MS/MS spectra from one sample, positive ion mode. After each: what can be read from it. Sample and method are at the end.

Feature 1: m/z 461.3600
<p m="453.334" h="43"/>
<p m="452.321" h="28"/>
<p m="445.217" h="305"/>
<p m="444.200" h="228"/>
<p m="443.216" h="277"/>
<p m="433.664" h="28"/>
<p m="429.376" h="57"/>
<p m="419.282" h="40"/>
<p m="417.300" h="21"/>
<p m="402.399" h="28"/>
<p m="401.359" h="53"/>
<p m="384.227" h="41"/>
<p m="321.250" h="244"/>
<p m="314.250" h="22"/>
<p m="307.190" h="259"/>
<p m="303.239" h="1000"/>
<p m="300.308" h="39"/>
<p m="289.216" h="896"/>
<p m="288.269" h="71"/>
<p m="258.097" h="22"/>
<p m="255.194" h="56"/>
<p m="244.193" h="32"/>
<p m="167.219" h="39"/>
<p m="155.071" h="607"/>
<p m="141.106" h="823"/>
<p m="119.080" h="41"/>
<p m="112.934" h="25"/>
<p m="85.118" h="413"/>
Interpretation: Tentative composition C29H49O4+. A better scan would help confirm this. Some main peaks are unassigned, so the spectrum may be mixed. Eluted at 16.6 min.

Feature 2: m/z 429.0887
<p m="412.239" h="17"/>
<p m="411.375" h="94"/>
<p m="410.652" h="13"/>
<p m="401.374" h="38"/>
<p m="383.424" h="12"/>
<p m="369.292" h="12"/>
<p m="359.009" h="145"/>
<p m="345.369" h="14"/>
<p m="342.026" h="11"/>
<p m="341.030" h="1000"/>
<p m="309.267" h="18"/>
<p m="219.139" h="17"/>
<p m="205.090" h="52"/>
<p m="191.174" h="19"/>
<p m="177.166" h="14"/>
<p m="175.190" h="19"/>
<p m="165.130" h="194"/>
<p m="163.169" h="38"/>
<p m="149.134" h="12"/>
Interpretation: Likely siloxane background ion. A better scan would help confirm this. (p = 0.93). Eluted at 16.7 min.

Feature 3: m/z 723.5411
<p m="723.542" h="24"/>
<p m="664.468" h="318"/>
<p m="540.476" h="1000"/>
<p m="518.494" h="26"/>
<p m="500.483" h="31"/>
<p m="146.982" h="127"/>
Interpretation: Tentatively the lipid SM 34:2;O2 (C39H77N2O6P, [M+Na]+). (p = 0.54). Eluted at 16.6 min.
Peaks:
- 723.542 C39H77N2NaO6P+ (precursor)
- 664.468 C36H68NNaO6P+ (C3H9N lost)
- 146.982 C2H5NaO4P+

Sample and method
Organism or sample type: Homo sapiens
Mass spectrometer: LTQ Velos ETD
Preparation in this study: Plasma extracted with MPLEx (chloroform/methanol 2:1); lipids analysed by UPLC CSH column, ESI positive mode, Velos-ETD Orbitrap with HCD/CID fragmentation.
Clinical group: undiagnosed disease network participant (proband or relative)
Method: LC-MS/MS lipidomics, positive mode
Material: blood plasma
Study: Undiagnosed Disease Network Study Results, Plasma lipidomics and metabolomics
